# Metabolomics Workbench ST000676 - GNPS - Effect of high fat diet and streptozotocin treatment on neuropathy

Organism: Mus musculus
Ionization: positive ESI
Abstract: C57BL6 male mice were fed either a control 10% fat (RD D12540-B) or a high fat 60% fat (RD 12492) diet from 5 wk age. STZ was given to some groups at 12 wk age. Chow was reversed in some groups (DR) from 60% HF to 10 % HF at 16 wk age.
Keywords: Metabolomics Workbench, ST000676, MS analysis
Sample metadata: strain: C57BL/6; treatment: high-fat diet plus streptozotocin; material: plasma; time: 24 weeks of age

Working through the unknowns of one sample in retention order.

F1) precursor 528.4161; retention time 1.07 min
59.0633|7,88.1116|12,89.0593|32 C4H9O2+,119.0862|14 C9H11+,132.1086|7,133.0846|39 C6H13O3+,141.1644|6 C10H21+,177.1113|24 C8H17O4+,221.1440|7,229.2189|10,273.2420|13 C16H33O3+,281.2508|8,283.1875|6 C16H27O4+,299.2614|9,327.1981|6 C14H31O8+,371.2309|135,387.2883|10,415.2080|17,422.0829|6,423.3423|6,469.2510|8,493.3916|15,511.2716|20,511.3871|126 C26H55O9+ loss of NH3,528.4084|999 precursor
ID: Best ion formula, uncertain: C26H58NO9+. A better scan would help confirm this. Estimated probability 0.81.

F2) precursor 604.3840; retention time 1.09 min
102.1291|25,104.1053|30,177.1270|111 C12H17O+,184.0743|139 C12H10NO+,185.0754|73,186.0777|40,207.0989|107,219.1310|24,263.1677|219,399.2338|29 C21H35O7+,437.1976|38,441.3127|32 C32H41O+,441.3242|38,475.2351|53 C26H35O8+,505.2101|33,531.2792|25,531.3058|29,542.3357|25,544.1812|34,544.3325|64,545.2023|79,545.3478|147 C32H49O7+ loss of C2H5NO,546.3506|583,569.3149|36,587.3455|40,587.3751|37,590.3280|40,604.3827|999 precursor
ID: The ion is C34H54NO8+. A better scan would help confirm this. Estimated probability 0.95.

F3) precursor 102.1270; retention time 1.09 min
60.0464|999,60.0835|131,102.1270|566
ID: Best ion formula, uncertain: C6H16N+.

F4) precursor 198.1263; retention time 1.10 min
129.0582|12,130.0648|14,141.0680|13,142.0665|21,143.0740|29,154.0651|26 C11H8N+ loss of C3H8,156.0794|20 C11H10N+ loss of C3H6,165.0684|14,166.0665|23,167.0729|228,168.0810|117 C12H10N+ loss of C2H6,180.0808|34,181.0888|22,182.0963|466 C13H12N+ loss of CH4,183.1040|28,196.1115|19,198.1277|999 precursor
ID: Ion C14H16N+, likely [M+H]+ of C14H15N; structure open. Estimated probability 0.83.

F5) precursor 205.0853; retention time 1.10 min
79.0572|28,101.0188|40,102.9945|57,121.0252|99,134.0962|37,142.0914|48,145.0068|134,145.0577|39,149.0227|999 C8H5O3+ loss of C4H8,163.9649|143,170.0788|21,170.1120|94,175.1158|32,188.1102|60,188.1240|33,205.0856|80 precursor
ID: [M+H-H2O]+ of C12H14O4; best candidate, uncertain: Monobutyl phthalate, CCCCOC(=O)c1ccccc1C(=O)O. Likely class: Benzene and substituted derivatives. A better scan would help confirm this. Estimated probability 0.52.
Possible structures for C12H14O4 [M+H-H2O]+ (probability): Monobutyl phthalate, CCCCOC(=O)c1ccccc1C(=O)O (0.52); none of these (0.48)

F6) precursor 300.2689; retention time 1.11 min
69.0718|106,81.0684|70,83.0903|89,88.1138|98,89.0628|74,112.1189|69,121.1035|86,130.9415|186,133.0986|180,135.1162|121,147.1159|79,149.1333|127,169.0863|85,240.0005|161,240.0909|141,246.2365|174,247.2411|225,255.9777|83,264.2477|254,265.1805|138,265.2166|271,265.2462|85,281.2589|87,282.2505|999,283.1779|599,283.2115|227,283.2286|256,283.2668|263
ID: Losses from the precursor: 2 H2O to 264.2477, 3 H2O to 246.2365. By mass alone: 149.1333 C11H17+. No formula scored well. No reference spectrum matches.

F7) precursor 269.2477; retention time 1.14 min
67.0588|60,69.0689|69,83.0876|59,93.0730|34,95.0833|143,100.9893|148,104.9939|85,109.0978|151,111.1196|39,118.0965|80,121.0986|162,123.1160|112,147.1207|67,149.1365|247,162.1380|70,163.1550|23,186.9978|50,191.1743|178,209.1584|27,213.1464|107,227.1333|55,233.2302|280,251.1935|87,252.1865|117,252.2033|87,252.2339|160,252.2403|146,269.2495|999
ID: By mass alone: 69.0689 C5H9+. No formula scored well. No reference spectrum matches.

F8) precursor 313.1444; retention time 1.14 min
91.0546|648 C7H7+,110.0569|29,122.0728|25,133.0642|39,145.0999|27,149.0230|999 C8H5O3+,187.1183|46,205.0842|243 C12H13O3+,215.1397|114,229.1493|38,239.0562|26,239.0688|25,267.2622|27,278.2263|28,279.2384|37,295.1791|38,296.1826|29,296.2203|87,296.2689|48,313.1455|409 precursor
ID: Tentatively Benzyl butyl phthalate, CCCCOC(=O)c1ccccc1C(=O)OCc1ccccc1 or a related isomer (C19H20O4, [M+H]+). Likely class: Benzene and substituted derivatives. Estimated probability 0.70.
Possible structures for C19H20O4 [M+H]+ (probability): Benzyl butyl phthalate, CCCCOC(=O)c1ccccc1C(=O)OCc1ccccc1 (0.70); none of these (0.30)

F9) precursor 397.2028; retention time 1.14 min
69.0338|13,83.0495|11,91.0534|14 C7H7+,95.0493|21 C6H7O+,101.0239|37 C4H5O3+,105.0686|16 C8H9+,107.0843|108 C8H11+,111.0437|19 C6H7O2+,113.0605|12,119.0848|212 C9H11+,129.0539|36 C6H9O3+,133.0640|151 C9H9O+,133.0991|20,135.0792|318 C9H11O+,142.0771|10,145.0999|36 C11H13+,149.0951|55 C10H13O+,156.0927|13,157.1006|36 C12H13+,161.0962|22 C11H13O+,171.1158|37 C13H15+,173.0946|21 C12H13O+,199.1109|68 C14H15O+,207.1010|285 C12H15O3+,217.1217|30 C14H17O2+,263.1277|350 C15H19O4+,337.2060|10,397.2011|999 precursor
ID: Best ion formula, uncertain: C24H29O5+. Estimated probability 0.58.
Possible structures for C24H30O6 [M+H-H2O]+ (probability): Dimethyldibenzylidene sorbitol, Cc1ccc(C2OC3COC(c4ccc(C)c(C)c4)OC3C(C(O)CO)O2)cc1C (0.10); Cc1cc(C)cc(C2OC3COC(c4cc(C)cc(C)c4)OC3C(C(O)CO)O2)c1 (0.03); none of these (0.87)

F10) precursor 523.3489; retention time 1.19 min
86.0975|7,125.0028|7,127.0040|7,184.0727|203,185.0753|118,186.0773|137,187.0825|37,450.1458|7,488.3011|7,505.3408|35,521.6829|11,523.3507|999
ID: Ranked ion formulas (unconfirmed): C25H52N2O7P+, score 0.18. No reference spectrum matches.

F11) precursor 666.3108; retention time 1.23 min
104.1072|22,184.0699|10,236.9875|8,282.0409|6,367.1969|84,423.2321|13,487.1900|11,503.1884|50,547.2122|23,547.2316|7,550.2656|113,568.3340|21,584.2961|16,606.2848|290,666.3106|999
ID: Losses from the precursor: C2H4O2 to 606.2848. By mass alone: 104.1072 C5H14NO+. No formula scored well. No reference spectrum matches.

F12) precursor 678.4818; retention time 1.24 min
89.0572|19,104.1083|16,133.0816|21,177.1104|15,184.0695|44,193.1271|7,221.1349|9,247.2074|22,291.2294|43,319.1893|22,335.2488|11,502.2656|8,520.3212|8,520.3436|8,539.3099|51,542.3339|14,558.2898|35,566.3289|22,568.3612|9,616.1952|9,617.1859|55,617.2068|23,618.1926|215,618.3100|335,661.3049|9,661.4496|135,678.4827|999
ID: Best ion formula, uncertain: C35H68NO11+. A better scan would help confirm this.

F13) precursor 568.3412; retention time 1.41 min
86.0959|9,104.1067|50 C5H14NO+,124.9990|9,146.9801|11,184.0727|227 C5H15NO4P+,258.1096|6,363.2888|9 C23H39O3+,385.2710|8,508.2550|7,509.2622|85 C27H42O7P+ loss of C3H9N,550.3315|111 C30H49NO6P+ loss of H2O,566.5302|12,568.3409|999 precursor
ID: Likely the lipid LPC 22:6 (C30H50NO7P, [M+H]+). Estimated probability 0.71.

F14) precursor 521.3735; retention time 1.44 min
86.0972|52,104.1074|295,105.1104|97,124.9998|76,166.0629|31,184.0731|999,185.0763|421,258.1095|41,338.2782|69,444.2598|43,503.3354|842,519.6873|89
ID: By mass alone: 104.1074 C5H14NO+, 86.0972 C5H12N+. No formula scored well. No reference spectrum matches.

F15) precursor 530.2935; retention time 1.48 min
104.1073|111 C5H14NO+,146.9801|71,184.0713|20,313.2764|43,325.2684|46,325.2823|24,337.2797|22,361.2708|21,387.2840|29,389.2704|429 C24H37O4+,459.2447|109,469.2462|27,471.2503|999 C24H40O7P+ loss of C2H5NO,479.1920|84,483.2446|168,499.7787|31,512.3104|45,513.2836|24,518.3229|543,519.3388|20,520.3337|25
ID: Best ion formula, uncertain: C26H45NO8P+.
